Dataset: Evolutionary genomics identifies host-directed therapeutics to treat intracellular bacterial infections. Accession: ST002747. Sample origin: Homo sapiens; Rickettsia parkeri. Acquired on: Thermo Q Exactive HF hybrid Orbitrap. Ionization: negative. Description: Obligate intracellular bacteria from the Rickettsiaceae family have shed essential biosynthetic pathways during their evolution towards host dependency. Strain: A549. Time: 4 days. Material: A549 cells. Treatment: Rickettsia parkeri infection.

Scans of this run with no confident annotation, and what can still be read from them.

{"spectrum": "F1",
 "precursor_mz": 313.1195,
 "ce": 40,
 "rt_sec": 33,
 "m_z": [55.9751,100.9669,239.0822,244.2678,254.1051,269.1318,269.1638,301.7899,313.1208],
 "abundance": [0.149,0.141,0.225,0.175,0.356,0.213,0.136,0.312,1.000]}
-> Ion formula probably C17H17N2O4-. A better scan would help confirm this.

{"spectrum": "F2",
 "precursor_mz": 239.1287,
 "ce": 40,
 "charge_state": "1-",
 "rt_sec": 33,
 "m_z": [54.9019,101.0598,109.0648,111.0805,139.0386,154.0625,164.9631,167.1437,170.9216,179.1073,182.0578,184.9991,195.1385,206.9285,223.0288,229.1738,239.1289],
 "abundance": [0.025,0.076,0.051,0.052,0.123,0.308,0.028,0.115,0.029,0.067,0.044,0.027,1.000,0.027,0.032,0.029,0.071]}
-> C13H19O4-; most likely C13H20O4 as [M-H]-. No structure assigned. A better scan would help confirm this. Estimated probability 0.92.
Ranked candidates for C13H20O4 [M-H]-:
CC(C)CC(=O)C1=C(O)C(CC(C)C)OC1=O, p=0.07
2-heptyl-4-methylidene-5-oxooxolane-3-carboxylic acid, C=C1C(=O)OC(CCCCCCC)C1C(=O)O, p=0.03
not listed, p=0.90
Annotated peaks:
239.1289 C13H19O4- precursor
195.1385 C12H19O2- (loss of CO2)
179.1073 C11H15O2- (loss of C2H4O2)
167.1437 C11H19O- (loss of C2O3)
154.0625 C8H10O3-•
111.0805 C7H11O-
109.0648 C7H9O-
101.0598 C5H9O2-

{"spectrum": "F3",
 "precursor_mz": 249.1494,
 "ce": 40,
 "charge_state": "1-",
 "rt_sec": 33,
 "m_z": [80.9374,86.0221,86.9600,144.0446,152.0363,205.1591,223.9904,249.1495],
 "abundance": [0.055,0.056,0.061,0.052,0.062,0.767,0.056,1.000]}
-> Ion formula C15H21O3-; adduct and structure open. A better scan would help confirm this. Estimated probability 0.96.
Annotated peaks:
249.1495 C15H21O3- precursor
205.1591 C14H21O- (loss of CO2)

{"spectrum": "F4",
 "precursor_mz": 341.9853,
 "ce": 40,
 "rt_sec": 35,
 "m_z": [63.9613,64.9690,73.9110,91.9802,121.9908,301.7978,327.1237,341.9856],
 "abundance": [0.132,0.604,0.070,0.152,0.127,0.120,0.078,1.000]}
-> Reads as inorganic or metal-containing ion. Estimated probability 0.80.

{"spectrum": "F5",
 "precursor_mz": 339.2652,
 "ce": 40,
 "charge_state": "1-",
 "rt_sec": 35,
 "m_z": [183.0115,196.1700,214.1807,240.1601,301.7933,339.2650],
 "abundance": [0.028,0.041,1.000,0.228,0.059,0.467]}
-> [M-H]- of C19H36N2O3; probably CUDA (internal standard), O=C(O)CCCCCCCCCCCNC(=O)NC1CCCCC1 or a near isomer. Estimated probability 0.75.
Ranked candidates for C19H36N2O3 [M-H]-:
CUDA (internal standard), O=C(O)CCCCCCCCCCCNC(=O)NC1CCCCC1, p=0.75
not listed, p=0.25
Annotated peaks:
339.2650 C19H35N2O3- precursor
240.1601 C13H22NO3- (loss of C6H13N)
214.1807 C12H24NO2-
196.1700 C12H22NO-

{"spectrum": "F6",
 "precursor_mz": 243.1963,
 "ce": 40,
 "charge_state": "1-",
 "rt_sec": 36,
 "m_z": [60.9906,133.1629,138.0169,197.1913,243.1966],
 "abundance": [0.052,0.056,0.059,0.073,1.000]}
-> Ion formula probably C14H27O3-.

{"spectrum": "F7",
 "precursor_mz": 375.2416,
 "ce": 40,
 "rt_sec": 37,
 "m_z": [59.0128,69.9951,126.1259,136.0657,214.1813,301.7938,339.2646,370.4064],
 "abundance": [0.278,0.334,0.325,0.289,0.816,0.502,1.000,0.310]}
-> [M+Cl]- of C19H36N2O3; a weak lead is CUDA (internal standard), O=C(O)CCCCCCCCCCCNC(=O)NC1CCCCC1 or something close to it. A better scan would help confirm this. Estimated probability 0.54.
Ranked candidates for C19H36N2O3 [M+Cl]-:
CUDA (internal standard), O=C(O)CCCCCCCCCCCNC(=O)NC1CCCCC1, p=0.54
not listed, p=0.46
Annotated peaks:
339.2646 C19H35N2O3- (loss of HCl)
214.1813 C12H24NO2-

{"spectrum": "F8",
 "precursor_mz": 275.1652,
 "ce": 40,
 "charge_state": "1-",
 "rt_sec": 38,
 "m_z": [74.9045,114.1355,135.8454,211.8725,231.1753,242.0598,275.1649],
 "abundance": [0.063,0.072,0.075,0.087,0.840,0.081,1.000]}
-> Ion formula probably C17H23O3-. Estimated probability 0.68.
Ranked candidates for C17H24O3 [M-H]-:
3,5-Di-tert-butyl-4-hydroxycinnamic acid, (E)-, CC(C)(C)c1cc(C=CC(=O)O)cc(C(C)(C)C)c1O, p=0.12
not listed, p=0.88
Annotated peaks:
275.1649 C17H23O3- precursor
231.1753 C16H23O- (loss of CO2)

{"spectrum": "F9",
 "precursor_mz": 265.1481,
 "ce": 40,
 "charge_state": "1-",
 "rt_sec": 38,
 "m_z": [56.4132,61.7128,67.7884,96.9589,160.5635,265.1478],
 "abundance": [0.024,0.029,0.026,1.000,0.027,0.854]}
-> Ion formula C12H25O4S-; adduct and structure open. A better scan would help confirm this.

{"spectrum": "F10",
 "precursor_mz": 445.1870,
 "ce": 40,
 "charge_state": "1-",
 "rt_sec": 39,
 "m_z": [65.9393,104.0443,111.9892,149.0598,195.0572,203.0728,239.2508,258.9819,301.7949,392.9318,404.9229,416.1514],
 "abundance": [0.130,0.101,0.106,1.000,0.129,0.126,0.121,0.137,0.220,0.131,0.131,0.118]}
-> Ion formula probably C24H29O8-.

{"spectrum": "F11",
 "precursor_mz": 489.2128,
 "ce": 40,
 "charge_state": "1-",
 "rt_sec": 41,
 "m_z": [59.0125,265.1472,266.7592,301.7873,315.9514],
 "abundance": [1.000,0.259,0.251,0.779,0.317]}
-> Ion formula probably C26H33O9-. A better scan would help confirm this. Some main peaks are unassigned, so the spectrum may be mixed.

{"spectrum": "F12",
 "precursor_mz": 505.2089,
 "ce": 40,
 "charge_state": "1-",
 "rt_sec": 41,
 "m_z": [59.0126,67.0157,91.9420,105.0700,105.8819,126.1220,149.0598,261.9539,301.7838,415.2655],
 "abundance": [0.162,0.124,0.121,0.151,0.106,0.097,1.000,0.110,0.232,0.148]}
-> Ion formula probably C26H33O10-. Estimated probability 0.85.
Annotated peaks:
149.0598 C9H9O2-
105.0700 C8H9-

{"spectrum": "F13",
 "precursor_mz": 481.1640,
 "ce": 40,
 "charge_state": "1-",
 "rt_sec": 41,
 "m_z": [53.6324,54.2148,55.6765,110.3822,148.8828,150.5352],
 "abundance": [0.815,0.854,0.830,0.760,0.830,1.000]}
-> Ion formula probably C24H30ClO8-. Another ion of the same compound would help confirm this. Some main peaks are unassigned, so the spectrum may be mixed.

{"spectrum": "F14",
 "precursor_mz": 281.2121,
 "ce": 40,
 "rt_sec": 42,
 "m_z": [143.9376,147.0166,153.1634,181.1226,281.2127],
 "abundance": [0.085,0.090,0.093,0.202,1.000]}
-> Ion formula probably C17H29O3-. A better scan would help confirm this. The spectrum may be mixed.

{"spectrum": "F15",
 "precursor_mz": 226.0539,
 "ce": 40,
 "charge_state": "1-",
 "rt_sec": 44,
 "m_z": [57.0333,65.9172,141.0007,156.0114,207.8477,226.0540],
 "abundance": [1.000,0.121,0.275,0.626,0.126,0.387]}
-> Ion formula C10H12NO3S-; adduct and structure open.

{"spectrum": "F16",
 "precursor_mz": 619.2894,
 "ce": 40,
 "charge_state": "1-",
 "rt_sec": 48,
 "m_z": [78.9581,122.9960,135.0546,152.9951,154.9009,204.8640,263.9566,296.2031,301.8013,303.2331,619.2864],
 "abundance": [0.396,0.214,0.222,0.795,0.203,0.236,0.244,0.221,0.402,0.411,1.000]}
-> A weak lead: LPI 20:4, C29H49O12P, [M-H]-.

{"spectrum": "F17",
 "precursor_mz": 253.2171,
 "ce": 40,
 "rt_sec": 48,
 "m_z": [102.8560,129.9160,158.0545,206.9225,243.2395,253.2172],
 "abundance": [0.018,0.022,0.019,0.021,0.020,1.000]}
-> Ion formula probably C16H29O2-. A better scan would help confirm this.

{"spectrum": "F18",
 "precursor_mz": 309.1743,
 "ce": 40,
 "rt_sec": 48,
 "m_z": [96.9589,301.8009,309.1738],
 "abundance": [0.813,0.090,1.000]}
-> Ion formula C14H29O5S-; adduct and structure open. A better scan would help confirm this.

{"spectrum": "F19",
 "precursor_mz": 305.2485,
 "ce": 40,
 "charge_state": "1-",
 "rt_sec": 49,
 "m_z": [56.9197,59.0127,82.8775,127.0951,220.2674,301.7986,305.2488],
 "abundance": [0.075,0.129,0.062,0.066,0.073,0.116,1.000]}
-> Ion formula probably C20H33O2-. A better scan would help confirm this.

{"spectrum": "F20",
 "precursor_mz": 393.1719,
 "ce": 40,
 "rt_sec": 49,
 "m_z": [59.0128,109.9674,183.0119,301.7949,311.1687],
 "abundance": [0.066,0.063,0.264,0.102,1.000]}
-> Ion formula probably C19H30NaO5S-. Another ion of the same compound would help confirm this. Estimated probability 0.55.
Annotated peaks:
311.1687 C17H27O3S- (loss of C2H3NaO2)
183.0119 C8H7O3S-

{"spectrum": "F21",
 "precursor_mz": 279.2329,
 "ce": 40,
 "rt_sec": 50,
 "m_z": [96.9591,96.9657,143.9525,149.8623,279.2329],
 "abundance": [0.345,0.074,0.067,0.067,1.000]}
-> Ion formula probably C18H31O2-.

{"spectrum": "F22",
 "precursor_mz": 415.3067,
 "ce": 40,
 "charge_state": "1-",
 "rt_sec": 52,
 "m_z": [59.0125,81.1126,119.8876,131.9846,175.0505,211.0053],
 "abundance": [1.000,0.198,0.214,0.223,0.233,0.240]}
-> Ion formula probably C23H43O6-. A better scan would help confirm this.

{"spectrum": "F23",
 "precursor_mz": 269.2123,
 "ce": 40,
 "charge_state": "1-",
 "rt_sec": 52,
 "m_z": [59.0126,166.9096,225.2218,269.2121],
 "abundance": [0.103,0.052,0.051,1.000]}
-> Ion formula probably C16H29O3-.

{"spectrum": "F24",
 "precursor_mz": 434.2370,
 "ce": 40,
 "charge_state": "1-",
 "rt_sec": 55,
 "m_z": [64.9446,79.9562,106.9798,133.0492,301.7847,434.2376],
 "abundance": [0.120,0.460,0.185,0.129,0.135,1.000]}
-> Ion formula C24H36NO4S-; adduct and structure open. A better scan would help confirm this.

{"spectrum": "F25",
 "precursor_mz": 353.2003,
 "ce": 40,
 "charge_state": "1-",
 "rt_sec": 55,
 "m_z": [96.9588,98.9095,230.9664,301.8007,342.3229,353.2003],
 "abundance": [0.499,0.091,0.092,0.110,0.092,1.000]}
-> Ion formula probably C16H33O6S-. Another ion of the same compound would help confirm this.
